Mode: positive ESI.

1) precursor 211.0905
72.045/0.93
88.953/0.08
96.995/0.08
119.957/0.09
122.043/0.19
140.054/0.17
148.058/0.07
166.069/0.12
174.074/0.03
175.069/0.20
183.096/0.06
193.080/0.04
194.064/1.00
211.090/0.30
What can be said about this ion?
Losses from the precursor: NH3 to 194.064, CH3NO to 166.069. Candidate ion formulas, none certain: C10H15N2OS+, score 0.55. Top candidate: [M+H]+ of C10H14N2OS. If C10H15N2OS+: peaks explained: 194.064 C10H12NOS+, 183.096 C9H15N2S+, 166.069 C9H12NS+, 140.054 C7H10NS+, 72.045 C3H6NO+. tR 496 s.

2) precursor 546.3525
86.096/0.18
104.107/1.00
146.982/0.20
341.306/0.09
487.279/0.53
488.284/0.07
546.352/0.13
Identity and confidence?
Likely formula C26H54NO7P ([M+Na]+, ion C26H54NNaO7P+). tR 484 s.
Peaks: 546.352 precursor; 487.279 C23H45NaO7P+ (loss of C3H9N); 341.306 C21H41O3+; 146.982 C2H5NaO4P+; 104.107 C5H14NO+; 86.096 C5H12N+

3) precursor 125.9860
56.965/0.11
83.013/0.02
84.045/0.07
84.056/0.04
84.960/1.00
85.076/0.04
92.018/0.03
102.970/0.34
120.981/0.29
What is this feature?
Reads as calcium adduct ion (CaC3H4NO2+). tR 482 s.

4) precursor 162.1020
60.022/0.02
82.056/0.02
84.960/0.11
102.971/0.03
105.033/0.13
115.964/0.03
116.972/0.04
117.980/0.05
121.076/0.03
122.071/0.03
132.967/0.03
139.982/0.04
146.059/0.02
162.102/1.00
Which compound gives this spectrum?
The ion is C9H12N3+. This scan alone may not settle the call. tR 498 s.

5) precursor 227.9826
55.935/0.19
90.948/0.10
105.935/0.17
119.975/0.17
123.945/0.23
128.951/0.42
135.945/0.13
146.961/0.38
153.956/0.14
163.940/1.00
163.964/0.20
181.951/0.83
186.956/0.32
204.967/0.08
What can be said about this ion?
Reads as inorganic or metal-containing ion. tR 478 s.

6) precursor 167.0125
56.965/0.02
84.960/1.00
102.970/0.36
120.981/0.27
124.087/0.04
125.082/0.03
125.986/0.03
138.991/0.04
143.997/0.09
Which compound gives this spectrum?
Reads as inorganic or metal-containing ion. tR 493 s.

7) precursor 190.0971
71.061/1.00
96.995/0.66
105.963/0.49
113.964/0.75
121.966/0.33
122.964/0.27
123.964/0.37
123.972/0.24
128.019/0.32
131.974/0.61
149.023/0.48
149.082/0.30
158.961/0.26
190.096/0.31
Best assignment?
Tentative composition C10H12N3O+. This scan alone may not settle the call. Much of the strong signal is not assigned to this ion. tR 488 s.

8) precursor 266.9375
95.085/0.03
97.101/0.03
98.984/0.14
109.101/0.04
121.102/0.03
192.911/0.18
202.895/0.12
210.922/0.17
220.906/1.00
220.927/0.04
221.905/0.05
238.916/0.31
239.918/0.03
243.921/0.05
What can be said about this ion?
Reads as inorganic or metal-containing ion. tR 494 s.

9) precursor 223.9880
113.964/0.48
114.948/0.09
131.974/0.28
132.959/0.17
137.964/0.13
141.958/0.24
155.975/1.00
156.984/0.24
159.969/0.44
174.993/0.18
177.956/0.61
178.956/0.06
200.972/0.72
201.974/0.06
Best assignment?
Reads as inorganic or metal-containing ion. tR 492 s.

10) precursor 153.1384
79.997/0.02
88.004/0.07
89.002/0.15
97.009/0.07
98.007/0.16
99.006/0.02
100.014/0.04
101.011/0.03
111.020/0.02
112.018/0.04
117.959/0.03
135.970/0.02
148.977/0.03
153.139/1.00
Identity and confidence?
Tentative composition C9H17N2+. This ion alone may not settle the call. tR 498 s.

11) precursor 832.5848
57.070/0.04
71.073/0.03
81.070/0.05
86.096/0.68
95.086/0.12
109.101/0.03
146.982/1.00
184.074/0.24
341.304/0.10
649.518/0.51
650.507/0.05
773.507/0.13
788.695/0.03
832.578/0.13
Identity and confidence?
Likely formula C46H84NO8P ([M+Na]+, ion C46H84NNaO8P+). tR 499 s.
Peaks: 832.578 precursor; 773.507 C43H75NaO8P+ (loss of C3H9N); 341.304 C21H41O3+; 146.982 C2H5NaO4P+; 95.086 C7H11+; 86.096 C5H12N+; 81.070 C6H9+; 57.070 C4H9+

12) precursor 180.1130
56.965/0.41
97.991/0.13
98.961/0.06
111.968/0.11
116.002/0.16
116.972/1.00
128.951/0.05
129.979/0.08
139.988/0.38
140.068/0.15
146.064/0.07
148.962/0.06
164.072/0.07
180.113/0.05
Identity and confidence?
Tentative composition C9H14N3O+. This ion alone may not settle the call. Much of the strong signal is not assigned to this ion. tR 477 s.

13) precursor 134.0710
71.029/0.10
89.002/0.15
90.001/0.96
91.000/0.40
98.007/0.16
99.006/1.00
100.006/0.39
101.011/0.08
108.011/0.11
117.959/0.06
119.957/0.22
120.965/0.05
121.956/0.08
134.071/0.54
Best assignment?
The ion is C7H8N3+. This scan alone may not settle the call. Much of the strong signal is not assigned to this ion. tR 487 s.

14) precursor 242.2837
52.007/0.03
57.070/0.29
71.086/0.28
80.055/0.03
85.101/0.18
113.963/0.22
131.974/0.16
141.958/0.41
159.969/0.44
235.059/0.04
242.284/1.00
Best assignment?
The ion is C16H36N+. This scan alone may not settle the call. tR 490 s.

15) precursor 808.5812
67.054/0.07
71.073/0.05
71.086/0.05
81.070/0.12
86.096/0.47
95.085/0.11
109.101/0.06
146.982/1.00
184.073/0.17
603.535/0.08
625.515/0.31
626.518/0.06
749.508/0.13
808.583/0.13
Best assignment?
Likely formula C44H84NO8P ([M+Na]+, ion C44H84NNaO8P+). tR 490 s.
Peaks: 808.583 precursor; 749.508 C41H75NaO8P+ (loss of C3H9N); 146.982 C2H5NaO4P+; 109.101 C8H13+; 95.085 C7H11+; 86.096 C5H12N+; 81.070 C6H9+; 71.086 C5H11+; 67.054 C5H7+

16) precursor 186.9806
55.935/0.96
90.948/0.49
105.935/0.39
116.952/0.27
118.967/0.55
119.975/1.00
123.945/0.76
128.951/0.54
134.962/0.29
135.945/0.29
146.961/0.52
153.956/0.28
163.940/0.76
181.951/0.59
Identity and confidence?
Reads as inorganic or metal-containing ion. tR 483 s.

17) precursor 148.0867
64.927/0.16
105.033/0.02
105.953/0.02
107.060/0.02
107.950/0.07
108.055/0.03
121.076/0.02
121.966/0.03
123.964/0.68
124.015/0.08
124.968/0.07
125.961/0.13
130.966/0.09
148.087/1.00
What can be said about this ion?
Tentative composition C8H10N3+. This scan alone may not settle the call. tR 476 s.

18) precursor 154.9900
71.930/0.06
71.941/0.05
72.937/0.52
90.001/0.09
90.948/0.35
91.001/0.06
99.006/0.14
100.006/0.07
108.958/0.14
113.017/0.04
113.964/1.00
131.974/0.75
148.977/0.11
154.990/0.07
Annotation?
Reads as inorganic or metal-containing ion. tR 492 s.

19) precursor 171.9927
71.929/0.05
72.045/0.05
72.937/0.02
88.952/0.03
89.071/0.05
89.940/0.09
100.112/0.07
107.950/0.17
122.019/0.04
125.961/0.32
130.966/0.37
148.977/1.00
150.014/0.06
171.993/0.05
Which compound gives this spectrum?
Reads as inorganic or metal-containing ion. tR 487 s.

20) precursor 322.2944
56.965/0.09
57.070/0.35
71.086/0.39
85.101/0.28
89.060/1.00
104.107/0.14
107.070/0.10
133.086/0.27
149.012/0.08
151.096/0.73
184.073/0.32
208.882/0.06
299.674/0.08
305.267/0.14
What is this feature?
Losses from the precursor: NH3 to 305.267. tR 483 s.

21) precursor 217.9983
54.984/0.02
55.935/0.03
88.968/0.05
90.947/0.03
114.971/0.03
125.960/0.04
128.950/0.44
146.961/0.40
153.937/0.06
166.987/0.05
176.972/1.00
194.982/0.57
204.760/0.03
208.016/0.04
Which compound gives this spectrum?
Reads as inorganic or metal-containing ion. tR 494 s.

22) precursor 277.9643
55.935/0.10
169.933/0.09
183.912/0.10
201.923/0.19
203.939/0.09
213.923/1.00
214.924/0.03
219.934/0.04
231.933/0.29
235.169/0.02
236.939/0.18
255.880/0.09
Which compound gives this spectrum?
Reads as inorganic or metal-containing ion. tR 479 s.

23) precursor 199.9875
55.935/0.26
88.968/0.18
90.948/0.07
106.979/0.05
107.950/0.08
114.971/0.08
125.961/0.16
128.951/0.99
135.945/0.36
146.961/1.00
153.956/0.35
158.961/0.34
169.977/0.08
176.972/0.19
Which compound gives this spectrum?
Reads as inorganic or metal-containing ion. tR 489 s.

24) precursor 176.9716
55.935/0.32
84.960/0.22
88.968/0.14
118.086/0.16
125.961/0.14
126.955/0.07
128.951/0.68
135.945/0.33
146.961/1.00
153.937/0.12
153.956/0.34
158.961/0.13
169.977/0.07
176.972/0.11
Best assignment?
Reads as inorganic or metal-containing ion. tR 495 s.

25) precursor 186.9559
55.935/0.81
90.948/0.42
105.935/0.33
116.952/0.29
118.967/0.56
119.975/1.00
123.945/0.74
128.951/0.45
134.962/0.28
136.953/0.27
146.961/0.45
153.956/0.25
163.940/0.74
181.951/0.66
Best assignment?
Reads as inorganic or metal-containing ion. tR 487 s.

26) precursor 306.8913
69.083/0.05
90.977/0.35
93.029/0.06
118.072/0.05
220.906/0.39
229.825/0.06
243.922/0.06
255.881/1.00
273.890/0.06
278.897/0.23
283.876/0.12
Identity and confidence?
Reads as inorganic or metal-containing ion. tR 491 s.

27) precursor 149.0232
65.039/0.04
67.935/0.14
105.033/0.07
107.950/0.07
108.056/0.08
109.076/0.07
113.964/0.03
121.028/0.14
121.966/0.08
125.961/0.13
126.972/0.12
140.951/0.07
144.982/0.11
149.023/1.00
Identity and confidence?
The ion is C8H5O3+. tR 485 s.

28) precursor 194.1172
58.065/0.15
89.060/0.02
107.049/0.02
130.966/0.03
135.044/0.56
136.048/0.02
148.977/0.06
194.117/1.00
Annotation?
Likely formula C11H16NO2 ([M]+, ion C11H16NO2+). tR 489 s.
Peaks: 194.117 precursor; 135.044 C8H7O2+ (loss of C3H9N); 107.049 C7H7O+ (loss of C4H9NO); 58.065 C3H8N+ (loss of C8H8O2)
Structure candidates for C11H16NO2 [M]+, most likely first: (4-carboxyphenyl)methyl-trimethylazanium, C[N+](C)(C)Cc1ccc(C(=O)O)cc1, p=0.55; (3-carboxyphenyl)methyl-trimethylazanium, C[N+](C)(C)Cc1cccc(C(=O)O)c1, p=0.06; none of these, p=0.39

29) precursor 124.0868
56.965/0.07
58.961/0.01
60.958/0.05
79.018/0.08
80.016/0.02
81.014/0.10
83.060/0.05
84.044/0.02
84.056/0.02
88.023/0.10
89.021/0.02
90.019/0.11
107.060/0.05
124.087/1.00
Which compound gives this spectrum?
The ion is C6H10N3+. tR 474 s.

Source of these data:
Organism or sample type: Homo sapiens
Acquired on: Q Exactive
Study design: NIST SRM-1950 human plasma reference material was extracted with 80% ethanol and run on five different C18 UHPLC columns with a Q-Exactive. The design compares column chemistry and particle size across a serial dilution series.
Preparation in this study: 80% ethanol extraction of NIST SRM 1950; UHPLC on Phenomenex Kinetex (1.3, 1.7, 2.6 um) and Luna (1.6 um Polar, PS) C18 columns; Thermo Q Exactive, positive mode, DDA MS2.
Run details: method: Luna 1.6 um C18 PS; material: serum (NIST SRM 1950); extract: 80% ethanol; dose: dilution factor 125
Study: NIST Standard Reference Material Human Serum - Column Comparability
